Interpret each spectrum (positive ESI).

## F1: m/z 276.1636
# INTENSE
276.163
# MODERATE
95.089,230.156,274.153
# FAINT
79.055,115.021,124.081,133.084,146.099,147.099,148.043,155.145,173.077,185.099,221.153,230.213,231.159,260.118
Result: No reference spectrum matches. No confident formula. Fragments with one fitting formula: 155.145 C10H19O+. Retention 2.8 min.

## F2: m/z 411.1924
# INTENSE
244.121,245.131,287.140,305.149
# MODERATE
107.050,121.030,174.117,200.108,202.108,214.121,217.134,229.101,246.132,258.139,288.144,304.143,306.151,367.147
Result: Tentative composition C23H27N2O5+. This scan alone may not settle the call. Confidence 0.85. Retention 3.0 min.

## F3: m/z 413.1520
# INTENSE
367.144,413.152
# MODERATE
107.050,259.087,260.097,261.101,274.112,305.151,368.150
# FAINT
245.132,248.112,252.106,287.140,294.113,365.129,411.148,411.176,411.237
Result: Ion C25H21N2O4+, likely [M+H]+ of C25H20N2O4; structure open. Confidence 0.76. Retention 3.0 min.

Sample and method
Source: Homo sapiens
Acquired on: maXis
Study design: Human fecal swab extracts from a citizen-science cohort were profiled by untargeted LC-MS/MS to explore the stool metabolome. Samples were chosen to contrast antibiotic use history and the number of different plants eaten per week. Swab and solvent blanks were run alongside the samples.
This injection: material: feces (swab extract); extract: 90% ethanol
Data set: AMG 500 09202016
